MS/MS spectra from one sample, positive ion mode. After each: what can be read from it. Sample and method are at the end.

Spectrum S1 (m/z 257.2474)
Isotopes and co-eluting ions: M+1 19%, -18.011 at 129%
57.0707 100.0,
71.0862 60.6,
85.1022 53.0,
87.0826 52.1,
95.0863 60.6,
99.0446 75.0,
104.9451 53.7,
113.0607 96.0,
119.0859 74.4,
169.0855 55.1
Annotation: Ion C16H33O2+, likely [M+H]+ of C16H32O2; structure open. Retention time: 1107 s. Collision energy 30.

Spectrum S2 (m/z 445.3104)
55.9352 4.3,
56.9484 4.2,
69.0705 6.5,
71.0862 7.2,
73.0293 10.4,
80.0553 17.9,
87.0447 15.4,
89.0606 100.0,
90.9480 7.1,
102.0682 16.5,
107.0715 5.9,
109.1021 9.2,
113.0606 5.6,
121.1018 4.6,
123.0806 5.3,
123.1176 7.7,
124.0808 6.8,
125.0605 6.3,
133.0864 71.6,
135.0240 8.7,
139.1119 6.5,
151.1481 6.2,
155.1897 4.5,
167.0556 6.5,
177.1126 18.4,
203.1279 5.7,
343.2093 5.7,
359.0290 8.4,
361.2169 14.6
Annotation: No formula scored well. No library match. The spectrum may be mixed. Retention time: 1097 s. Collision energy 30.

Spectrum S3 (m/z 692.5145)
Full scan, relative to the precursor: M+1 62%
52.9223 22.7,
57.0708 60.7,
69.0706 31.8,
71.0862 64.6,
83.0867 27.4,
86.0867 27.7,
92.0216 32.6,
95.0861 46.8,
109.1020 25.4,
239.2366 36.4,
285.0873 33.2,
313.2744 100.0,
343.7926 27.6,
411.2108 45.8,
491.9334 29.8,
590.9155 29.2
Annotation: No formula scored well. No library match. Retention time: 1111 s. Collision energy 30.

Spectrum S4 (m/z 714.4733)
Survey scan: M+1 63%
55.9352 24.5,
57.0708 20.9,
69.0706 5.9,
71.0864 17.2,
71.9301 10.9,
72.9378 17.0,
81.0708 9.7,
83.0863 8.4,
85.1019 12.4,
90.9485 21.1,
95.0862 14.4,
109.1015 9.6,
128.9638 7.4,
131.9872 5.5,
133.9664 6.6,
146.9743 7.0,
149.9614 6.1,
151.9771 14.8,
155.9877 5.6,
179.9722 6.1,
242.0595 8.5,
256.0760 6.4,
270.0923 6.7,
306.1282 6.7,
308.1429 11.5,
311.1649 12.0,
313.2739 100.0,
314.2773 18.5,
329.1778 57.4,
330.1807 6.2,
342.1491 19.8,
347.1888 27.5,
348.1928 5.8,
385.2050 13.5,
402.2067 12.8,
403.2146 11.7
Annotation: Candidate ion formulas, none certain: C45H64NO6+ 0.43. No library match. Retention time: 1103 s. Collision energy 30.

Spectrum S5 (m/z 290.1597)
60.0070 8.1,
60.9042 8.8,
63.9710 10.4,
69.0707 99.6 [C5H9+],
70.0740 37.2,
87.0450 8.0 [C4H7O2+],
97.1014 15.8 [C7H13+],
109.0655 11.3 [C7H9O+],
111.0451 14.0 [C6H7O2+],
111.1173 94.1 [C8H15+],
112.1207 100.0,
113.1242 41.4,
120.8383 10.7,
127.0753 19.9 [C7H11O2+],
161.0587 9.3,
167.1073 21.8 [C10H15O2+],
169.0862 78.0 [C9H13O3+],
170.0904 13.5,
185.1177 15.2 [C10H17O3+],
208.9333 15.9,
224.9270 80.6,
226.9284 17.0,
227.1284 24.2 [C12H19O4+ (loss of CH5NO2)],
266.9753 23.0
Annotation: Ion formula probably C13H24NO6+. Estimated probability 0.64. The spectrum may be mixed. Retention time: 1082 s. Collision energy 30.

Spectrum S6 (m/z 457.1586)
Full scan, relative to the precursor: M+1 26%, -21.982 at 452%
95.0864 12.7 [C7H11+],
109.1016 28.4 [C8H13+],
122.8471 11.8,
314.8564 11.7,
457.1586 100.0 [precursor]
Annotation: Ion C21H26N2NaO8+, likely [M+Na]+ of C21H26N2O8; structure open. Class: Benzene and substituted derivatives. This ion alone may not settle the call. Estimated probability 0.88. Retention time: 1086 s. Collision energy 30.

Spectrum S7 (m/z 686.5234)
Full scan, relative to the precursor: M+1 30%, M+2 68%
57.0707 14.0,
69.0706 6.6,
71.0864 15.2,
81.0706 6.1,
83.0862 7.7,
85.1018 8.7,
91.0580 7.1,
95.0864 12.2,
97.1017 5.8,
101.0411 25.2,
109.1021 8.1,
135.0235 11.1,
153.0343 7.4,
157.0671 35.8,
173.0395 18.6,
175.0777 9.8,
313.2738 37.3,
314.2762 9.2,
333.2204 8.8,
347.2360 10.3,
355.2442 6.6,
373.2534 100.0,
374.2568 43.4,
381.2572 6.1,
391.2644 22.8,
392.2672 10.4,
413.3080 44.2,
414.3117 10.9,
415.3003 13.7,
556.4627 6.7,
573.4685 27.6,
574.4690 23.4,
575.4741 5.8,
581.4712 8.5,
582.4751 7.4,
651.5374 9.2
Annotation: No formula scored well. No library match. Retention time: 1107 s. Collision energy 30.

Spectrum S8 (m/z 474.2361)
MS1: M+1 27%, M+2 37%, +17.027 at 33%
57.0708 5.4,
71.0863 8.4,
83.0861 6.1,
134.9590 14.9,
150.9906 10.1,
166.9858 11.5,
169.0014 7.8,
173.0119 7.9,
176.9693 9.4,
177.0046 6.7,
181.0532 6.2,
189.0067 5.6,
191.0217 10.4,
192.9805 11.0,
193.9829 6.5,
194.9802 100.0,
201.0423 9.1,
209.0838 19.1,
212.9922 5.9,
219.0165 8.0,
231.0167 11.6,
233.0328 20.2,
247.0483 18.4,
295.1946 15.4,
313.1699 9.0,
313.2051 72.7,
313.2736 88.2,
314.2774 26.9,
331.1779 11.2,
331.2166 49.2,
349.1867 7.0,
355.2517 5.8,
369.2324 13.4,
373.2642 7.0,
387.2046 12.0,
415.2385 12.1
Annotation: No formula scored well. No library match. Retention time: 1099 s. Collision energy 30.

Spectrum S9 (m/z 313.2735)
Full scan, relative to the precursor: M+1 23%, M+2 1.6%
57.0344 15.8 [C3H5O+],
57.0708 62.2 [C4H9+],
67.0550 6.0 [C5H7+],
69.0707 12.2 [C5H9+],
71.0863 55.1 [C5H11+],
81.0707 19.7 [C6H9+],
83.0863 21.2 [C6H11+],
85.1020 30.8 [C6H13+],
91.0548 18.7 [C7H7+],
95.0861 31.6 [C7H11+],
97.1018 11.8 [C7H13+],
103.0754 5.7 [C5H11O2+],
109.1019 16.3 [C8H13+],
119.9623 4.6,
121.1022 5.2 [C9H13+],
123.0806 5.3 [C8H11O+],
123.1177 8.2 [C9H15+],
129.9688 4.2,
137.1325 6.7 [C10H17+],
149.0244 8.9,
189.2314 4.9,
257.2476 12.6 [C16H33O2+ (loss of C3H4O)],
294.9655 5.5,
313.2740 100.0 [precursor]
Annotation: Tentatively the lipid MG 16:0 (C19H38O4, [M+H-H2O]+). Estimated probability 0.55. Retention time: 1099 s. Collision energy 30.

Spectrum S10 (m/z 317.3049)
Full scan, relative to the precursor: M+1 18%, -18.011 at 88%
55.0550 9.4 [C4H7+],
57.0708 57.2 [C4H9+],
67.0551 7.2 [C5H7+],
69.0706 24.9 [C5H9+],
71.0863 51.1 [C5H11+],
77.9641 5.5,
81.0706 15.0 [C6H9+],
83.0861 14.0 [C6H11+],
85.1021 32.6 [C6H13+],
89.0603 28.1,
95.0864 15.8 [C7H11+],
97.0656 18.1 [C6H9O+],
97.1015 10.8 [C7H13+],
99.0448 12.0,
101.0606 15.3 [C5H9O2+],
103.0760 24.4 [C5H11O2+],
106.0659 58.5,
107.0863 10.1 [C8H11+],
109.1021 19.2 [C8H13+],
111.1175 27.8 [C8H15+],
113.0603 12.3,
117.0912 11.0 [C6H13O2+],
123.0811 12.1,
125.0965 73.9 [C8H13O+],
129.8294 5.7,
132.0448 36.9,
150.0552 24.0,
213.1487 8.4,
225.1021 32.1,
226.1042 9.1,
257.2481 100.0 [C16H33O2+ (loss of C3H8O)],
258.2519 16.9,
275.2582 9.0 [C16H35O3+ (loss of C3H6)],
317.3051 11.8 [precursor]
Annotation: Ion formula probably C19H41O3+. Estimated probability 0.56. Retention time: 1107 s. Collision energy 30.

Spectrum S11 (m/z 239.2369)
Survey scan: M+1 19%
57.0709 49.8 [C4H9+],
59.0501 20.2 [C3H7O+],
67.0549 24.1 [C5H7+],
69.0707 26.0 [C5H9+],
71.0862 27.0 [C5H11+],
81.0706 27.9 [C6H9+],
83.0862 19.5 [C6H11+],
85.0658 11.8 [C5H9O+],
85.1021 23.6 [C6H13+],
91.0554 16.5,
95.0864 51.9 [C7H11+],
100.1122 11.9,
103.0396 24.4,
105.0342 23.6,
109.1020 39.2 [C8H13+],
113.0608 16.1,
119.0863 100.0,
120.0895 14.5,
121.1015 17.4 [C9H13+],
123.0807 20.0,
125.0965 11.8 [C8H13O+],
130.8574 10.9,
133.0654 64.3,
163.0763 41.7
Annotation: Ion C16H31O+, likely [M+H]+ of C16H30O; structure open. Estimated probability 0.75. Retention time: 1109 s. Collision energy 30.
Possible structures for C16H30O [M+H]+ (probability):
Muscone, CC1CCCCCCCCCCCCC(=O)C1: 0.23
hexadec-1-yn-3-ol, C#CC(O)CCCCCCCCCCCCC: 0.03
none of these: 0.74

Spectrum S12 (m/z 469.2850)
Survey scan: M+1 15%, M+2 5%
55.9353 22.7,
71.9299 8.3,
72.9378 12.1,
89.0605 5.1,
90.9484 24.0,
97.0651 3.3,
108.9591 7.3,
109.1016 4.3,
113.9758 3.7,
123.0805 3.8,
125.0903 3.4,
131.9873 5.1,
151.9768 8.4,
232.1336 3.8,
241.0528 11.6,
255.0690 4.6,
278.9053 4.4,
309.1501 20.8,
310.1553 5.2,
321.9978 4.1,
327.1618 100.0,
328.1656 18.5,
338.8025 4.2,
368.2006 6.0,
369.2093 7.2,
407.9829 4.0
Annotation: Candidate ion formulas, none certain: C23H41N4O4S+ 0.24. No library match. Retention time: 1093 s. Collision energy 30.

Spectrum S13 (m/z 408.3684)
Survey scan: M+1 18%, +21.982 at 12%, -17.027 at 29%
57.0707 24.7 [C4H9+],
69.0707 7.7 [C5H9+],
69.9865 7.7,
71.0862 35.9 [C5H11+],
85.1021 23.1 [C6H13+],
89.0605 100.0,
97.0648 10.1 [C6H9O+],
107.0714 14.5 [C4H11O3+],
109.1021 14.3 [C8H13+],
133.0862 41.7,
149.0237 35.2,
151.0978 9.9 [C6H15O4+],
164.1745 8.3,
195.1231 29.1 [C8H19O5+],
327.1612 12.7,
380.7434 11.0
Annotation: Tentatively 2-[2-[2-(2-tetradecoxyethoxy)ethoxy]ethoxy]ethanol, CCCCCCCCCCCCCCOCCOCCOCCOCCO or a related isomer (C22H46O5, [M+NH4]+). Class: Organooxygen compounds. Estimated probability 0.65. Retention time: 1089 s. Collision energy 30.
Possible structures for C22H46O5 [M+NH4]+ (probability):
2-[2-[2-(2-tetradecoxyethoxy)ethoxy]ethoxy]ethanol, CCCCCCCCCCCCCCOCCOCCOCCOCCO: 0.65
none of these: 0.35

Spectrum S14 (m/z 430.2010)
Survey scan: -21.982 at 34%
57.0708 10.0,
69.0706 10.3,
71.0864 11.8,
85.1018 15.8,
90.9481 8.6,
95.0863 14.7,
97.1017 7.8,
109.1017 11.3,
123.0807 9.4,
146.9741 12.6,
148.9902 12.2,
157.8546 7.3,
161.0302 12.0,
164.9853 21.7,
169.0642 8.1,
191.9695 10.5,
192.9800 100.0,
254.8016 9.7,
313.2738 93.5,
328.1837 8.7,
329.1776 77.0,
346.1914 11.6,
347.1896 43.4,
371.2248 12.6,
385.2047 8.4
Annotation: No formula scored well. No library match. Retention time: 1099 s. Collision energy 30.

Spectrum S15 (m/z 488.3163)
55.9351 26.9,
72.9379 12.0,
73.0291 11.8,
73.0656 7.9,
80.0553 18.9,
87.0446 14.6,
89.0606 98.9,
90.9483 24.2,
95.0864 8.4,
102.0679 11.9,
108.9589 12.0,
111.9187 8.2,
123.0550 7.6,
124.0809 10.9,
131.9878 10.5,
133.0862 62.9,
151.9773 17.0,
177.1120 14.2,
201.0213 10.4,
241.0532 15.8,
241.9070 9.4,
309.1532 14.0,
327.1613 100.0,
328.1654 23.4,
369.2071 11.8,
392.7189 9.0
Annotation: No formula scored well. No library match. Retention time: 1091 s. Collision energy 30.

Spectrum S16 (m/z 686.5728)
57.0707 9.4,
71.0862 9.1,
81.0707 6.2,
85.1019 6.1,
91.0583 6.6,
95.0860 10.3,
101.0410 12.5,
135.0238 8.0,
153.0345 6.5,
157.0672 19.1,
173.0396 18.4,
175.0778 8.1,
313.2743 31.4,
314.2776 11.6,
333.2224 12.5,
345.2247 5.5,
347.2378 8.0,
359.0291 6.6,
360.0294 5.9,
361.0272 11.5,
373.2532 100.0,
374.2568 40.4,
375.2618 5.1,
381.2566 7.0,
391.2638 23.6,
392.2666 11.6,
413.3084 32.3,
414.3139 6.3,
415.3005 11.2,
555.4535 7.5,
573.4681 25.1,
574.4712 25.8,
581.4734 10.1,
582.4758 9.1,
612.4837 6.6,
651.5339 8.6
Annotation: No formula scored well. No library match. The spectrum may be mixed. Retention time: 1111 s. Collision energy 30.

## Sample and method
Species named by the depositors: Reticulitermes speratus
Acquired on: Q Exactive
This injection: isolate: QF_MT552; tissue: Queen food; organism: Reticulitermes speratus
